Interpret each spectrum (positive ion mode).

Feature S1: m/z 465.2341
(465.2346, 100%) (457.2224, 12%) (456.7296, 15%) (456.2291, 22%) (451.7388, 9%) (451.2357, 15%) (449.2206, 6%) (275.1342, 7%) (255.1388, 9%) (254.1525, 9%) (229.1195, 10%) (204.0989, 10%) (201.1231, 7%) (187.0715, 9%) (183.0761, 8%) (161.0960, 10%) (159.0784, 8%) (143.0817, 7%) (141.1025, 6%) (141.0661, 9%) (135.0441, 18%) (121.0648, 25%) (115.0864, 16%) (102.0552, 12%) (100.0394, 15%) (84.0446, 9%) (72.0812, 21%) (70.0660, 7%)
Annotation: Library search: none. Formula: undetermined. Fragments with one fitting formula: 115.0864 C5H11N2O+, 102.0552 C4H8NO2+, 100.0394 C4H6NO2+, 84.0446 C4H6NO+, 72.0812 C4H10N+, 70.0660 C4H8N+. Retention 5.8 min.

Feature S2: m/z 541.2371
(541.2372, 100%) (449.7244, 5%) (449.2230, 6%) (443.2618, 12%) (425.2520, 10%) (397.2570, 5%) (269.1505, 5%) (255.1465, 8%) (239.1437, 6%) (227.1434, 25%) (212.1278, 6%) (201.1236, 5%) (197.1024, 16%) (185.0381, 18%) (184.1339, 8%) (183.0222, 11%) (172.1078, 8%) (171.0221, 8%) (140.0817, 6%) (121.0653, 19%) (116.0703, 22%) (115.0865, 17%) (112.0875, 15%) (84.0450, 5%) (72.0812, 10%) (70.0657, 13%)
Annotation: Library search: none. Formula: undetermined. Neutral losses: H3PO4 to 443.2618. Fragments with one fitting formula: 116.0703 C5H10NO2+, 115.0865 C5H11N2O+, 84.0450 C4H6NO+, 72.0812 C4H10N+, 70.0657 C4H8N+. Retention 5.8 min.

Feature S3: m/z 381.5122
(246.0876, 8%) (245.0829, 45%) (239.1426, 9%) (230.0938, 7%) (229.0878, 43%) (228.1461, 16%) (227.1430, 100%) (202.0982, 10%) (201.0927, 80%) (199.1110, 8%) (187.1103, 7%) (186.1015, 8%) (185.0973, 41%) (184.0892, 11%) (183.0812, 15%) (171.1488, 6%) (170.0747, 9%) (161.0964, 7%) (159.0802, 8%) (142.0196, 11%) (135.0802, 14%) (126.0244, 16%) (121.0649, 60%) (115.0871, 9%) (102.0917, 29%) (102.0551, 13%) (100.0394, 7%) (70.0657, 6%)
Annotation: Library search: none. Formula: undetermined. Fragments with one fitting formula: 115.0871 C5H11N2O+, 102.0551 C4H8NO2+, 100.0394 C4H6NO2+, 70.0657 C4H8N+. Retention 5.7 min.

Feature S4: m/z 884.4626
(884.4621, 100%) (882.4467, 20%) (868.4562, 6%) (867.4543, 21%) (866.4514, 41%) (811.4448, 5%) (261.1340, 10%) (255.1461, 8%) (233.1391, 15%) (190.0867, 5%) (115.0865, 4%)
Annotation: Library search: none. Formula: undetermined. Neutral losses: H2O to 866.4514. Fragments with one fitting formula: 115.0865 C5H11N2O+. Retention 5.8 min.

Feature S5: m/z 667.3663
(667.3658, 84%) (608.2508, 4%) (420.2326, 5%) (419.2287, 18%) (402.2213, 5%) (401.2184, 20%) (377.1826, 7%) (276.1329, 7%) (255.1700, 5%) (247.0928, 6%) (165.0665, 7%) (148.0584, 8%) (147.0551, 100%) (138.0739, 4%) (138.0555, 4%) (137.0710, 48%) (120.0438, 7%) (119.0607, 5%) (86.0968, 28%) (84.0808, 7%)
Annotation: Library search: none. Formula: undetermined. Fragments with one fitting formula: 86.0968 C5H12N+, 84.0808 C5H10N+. Retention 5.8 min.

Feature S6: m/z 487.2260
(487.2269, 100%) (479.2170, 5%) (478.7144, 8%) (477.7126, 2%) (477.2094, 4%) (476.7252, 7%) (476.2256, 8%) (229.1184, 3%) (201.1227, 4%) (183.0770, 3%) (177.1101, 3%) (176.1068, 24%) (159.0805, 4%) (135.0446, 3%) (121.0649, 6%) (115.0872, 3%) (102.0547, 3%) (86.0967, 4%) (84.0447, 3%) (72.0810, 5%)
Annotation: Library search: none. Formula: undetermined. Fragments with one fitting formula: 115.0872 C5H11N2O+, 102.0547 C4H8NO2+, 86.0967 C5H12N+, 84.0447 C4H6NO+, 72.0810 C4H10N+. Retention 5.7 min.

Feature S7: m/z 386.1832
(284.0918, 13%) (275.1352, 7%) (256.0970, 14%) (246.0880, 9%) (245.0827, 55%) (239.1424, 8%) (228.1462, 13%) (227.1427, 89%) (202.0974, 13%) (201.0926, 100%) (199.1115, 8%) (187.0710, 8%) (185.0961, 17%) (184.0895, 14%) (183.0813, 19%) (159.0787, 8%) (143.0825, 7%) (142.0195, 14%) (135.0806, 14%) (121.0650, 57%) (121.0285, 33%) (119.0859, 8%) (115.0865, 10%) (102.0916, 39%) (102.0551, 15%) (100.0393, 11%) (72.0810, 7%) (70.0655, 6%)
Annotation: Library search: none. Formula: undetermined. Fragments with one fitting formula: 115.0865 C5H11N2O+, 102.0551 C4H8NO2+, 100.0393 C4H6NO2+, 72.0810 C4H10N+, 70.0655 C4H8N+. Retention 5.6 min.

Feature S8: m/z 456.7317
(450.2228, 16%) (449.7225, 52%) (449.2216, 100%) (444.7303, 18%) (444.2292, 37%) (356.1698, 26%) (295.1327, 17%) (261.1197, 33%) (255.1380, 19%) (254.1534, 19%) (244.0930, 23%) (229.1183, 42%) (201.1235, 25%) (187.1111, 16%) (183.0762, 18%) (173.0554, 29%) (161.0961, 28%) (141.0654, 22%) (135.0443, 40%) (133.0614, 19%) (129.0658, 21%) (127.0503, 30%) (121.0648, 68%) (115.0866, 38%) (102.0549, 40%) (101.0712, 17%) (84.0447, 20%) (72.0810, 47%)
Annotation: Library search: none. Formula: undetermined. Fragments with one fitting formula: 115.0866 C5H11N2O+, 102.0549 C4H8NO2+, 101.0712 C4H9N2O+, 84.0447 C4H6NO+, 72.0810 C4H10N+. Retention 5.8 min.

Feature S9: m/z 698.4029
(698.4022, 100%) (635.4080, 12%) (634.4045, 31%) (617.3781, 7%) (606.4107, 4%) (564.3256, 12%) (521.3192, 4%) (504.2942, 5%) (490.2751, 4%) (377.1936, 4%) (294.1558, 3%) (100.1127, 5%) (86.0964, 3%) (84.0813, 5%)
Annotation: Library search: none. Formula candidates: C43H56NO7+, score 0.10. Fragments with one fitting formula: 100.1127 C6H14N+, 86.0964 C5H12N+, 84.0813 C5H10N+. Retention 6.0 min.

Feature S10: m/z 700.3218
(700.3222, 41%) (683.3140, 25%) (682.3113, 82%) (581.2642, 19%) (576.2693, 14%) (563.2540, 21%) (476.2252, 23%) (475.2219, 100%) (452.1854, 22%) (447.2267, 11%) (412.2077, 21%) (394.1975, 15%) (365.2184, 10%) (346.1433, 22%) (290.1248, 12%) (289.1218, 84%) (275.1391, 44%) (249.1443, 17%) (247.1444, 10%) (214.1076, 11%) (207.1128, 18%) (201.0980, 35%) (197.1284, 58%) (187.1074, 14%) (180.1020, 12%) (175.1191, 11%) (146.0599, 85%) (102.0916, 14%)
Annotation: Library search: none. Formula candidates: C39H46N3O9+, score 0.17. Neutral losses: H2O to 682.3113. Retention 5.7 min.

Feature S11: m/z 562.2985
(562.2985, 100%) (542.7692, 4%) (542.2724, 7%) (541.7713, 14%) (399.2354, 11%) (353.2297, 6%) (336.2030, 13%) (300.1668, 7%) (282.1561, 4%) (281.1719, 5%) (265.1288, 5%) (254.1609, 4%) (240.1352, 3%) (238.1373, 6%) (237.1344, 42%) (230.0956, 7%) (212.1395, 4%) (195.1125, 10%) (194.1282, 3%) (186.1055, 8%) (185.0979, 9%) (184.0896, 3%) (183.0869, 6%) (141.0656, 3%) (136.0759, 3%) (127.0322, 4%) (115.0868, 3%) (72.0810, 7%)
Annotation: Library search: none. Formula: undetermined. Fragments with one fitting formula: 115.0868 C5H11N2O+, 72.0810 C4H10N+. Retention 5.6 min.

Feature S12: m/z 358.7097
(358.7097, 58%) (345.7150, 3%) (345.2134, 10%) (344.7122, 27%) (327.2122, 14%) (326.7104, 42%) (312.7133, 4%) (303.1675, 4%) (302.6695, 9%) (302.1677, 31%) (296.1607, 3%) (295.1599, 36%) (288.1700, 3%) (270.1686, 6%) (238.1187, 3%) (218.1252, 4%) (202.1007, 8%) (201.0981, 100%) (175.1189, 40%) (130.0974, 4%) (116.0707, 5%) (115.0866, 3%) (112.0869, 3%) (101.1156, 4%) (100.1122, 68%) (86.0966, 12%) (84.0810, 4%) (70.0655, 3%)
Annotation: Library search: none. Formula: undetermined. Fragments with one fitting formula: 100.1122 C6H14N+, 86.0966 C5H12N+. Retention 5.7 min.

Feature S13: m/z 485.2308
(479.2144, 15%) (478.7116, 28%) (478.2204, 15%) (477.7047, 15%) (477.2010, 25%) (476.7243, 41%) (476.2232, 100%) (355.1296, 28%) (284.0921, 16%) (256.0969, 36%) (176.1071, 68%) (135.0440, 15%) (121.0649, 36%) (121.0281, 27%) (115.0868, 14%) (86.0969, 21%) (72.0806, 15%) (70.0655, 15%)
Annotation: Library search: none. Formula: undetermined. Fragments with one fitting formula: 115.0868 C5H11N2O+, 86.0969 C5H12N+, 72.0806 C4H10N+, 70.0655 C4H8N+. Retention 5.9 min.

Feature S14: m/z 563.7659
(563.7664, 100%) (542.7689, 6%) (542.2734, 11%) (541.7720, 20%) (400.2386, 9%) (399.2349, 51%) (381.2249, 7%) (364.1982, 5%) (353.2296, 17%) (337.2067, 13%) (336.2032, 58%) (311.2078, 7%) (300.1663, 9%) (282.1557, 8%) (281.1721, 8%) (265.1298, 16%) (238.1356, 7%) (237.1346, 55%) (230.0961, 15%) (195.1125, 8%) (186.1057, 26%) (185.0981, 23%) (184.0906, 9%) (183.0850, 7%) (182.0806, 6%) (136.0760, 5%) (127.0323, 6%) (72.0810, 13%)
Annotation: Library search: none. Formula: undetermined. Fragments with one fitting formula: 72.0810 C4H10N+. Retention 5.6 min.

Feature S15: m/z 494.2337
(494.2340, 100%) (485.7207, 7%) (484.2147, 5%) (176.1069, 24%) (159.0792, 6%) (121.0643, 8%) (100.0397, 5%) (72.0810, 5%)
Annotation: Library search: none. Formula: undetermined. Fragments with one fitting formula: 100.0397 C4H6NO2+, 72.0810 C4H10N+. Retention 5.8 min.

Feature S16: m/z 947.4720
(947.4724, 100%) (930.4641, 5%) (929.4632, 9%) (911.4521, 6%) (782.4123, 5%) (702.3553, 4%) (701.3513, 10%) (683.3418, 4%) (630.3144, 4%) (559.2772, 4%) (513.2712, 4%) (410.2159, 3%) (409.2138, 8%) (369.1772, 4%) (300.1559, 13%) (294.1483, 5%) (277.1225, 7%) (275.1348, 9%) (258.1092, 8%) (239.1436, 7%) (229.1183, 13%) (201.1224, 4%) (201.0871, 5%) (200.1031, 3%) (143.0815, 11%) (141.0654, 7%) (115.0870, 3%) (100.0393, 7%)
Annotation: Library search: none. Formula: undetermined. Neutral losses: H2O to 929.4632, 2 H2O to 911.4521. Fragments with one fitting formula: 115.0870 C5H11N2O+, 100.0393 C4H6NO2+. Retention 5.6 min.

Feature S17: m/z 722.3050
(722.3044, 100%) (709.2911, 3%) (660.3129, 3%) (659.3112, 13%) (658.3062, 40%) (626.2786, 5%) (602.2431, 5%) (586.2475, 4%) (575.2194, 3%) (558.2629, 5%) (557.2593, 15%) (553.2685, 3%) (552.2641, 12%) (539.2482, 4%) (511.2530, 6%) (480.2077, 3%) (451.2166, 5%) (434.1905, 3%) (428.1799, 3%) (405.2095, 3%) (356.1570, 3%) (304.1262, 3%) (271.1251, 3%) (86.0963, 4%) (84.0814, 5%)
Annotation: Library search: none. Formula: undetermined. Fragments with one fitting formula: 86.0963 C5H12N+, 84.0814 C5H10N+. Retention 5.6 min.

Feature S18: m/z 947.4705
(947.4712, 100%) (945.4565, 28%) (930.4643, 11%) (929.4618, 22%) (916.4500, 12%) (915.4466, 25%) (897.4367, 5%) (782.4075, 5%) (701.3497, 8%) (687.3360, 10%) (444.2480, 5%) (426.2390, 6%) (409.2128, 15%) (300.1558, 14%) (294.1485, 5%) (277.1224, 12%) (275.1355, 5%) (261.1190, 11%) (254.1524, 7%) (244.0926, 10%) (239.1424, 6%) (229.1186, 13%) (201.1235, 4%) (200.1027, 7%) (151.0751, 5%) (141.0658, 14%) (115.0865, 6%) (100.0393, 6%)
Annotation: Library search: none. Formula: undetermined. Neutral losses: H2O to 929.4618, CH4O to 915.4466. Fragments with one fitting formula: 115.0865 C5H11N2O+, 100.0393 C4H6NO2+. Retention 6.0 min.

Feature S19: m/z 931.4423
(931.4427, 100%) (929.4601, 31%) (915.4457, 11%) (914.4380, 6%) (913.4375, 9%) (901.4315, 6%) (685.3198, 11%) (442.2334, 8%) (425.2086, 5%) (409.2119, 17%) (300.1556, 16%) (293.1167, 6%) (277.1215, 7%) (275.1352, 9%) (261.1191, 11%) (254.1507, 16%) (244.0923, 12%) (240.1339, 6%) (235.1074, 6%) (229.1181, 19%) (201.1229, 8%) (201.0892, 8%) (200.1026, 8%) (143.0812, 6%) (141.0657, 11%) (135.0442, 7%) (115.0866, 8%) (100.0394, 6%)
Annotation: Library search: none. Formula: undetermined. Neutral losses: CH2O to 901.4315. Fragments with one fitting formula: 115.0866 C5H11N2O+, 100.0394 C4H6NO2+. Retention 6.0 min.

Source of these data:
Source: Corallistidae (sponge)
Run details: method: C18 reversed phase, positive ESI, Bruker ImpactII Qq-TOF; extract: dichloromethane-methanol (1:1); material: frozen sponge tissue; setting: Solomon Islands
Project: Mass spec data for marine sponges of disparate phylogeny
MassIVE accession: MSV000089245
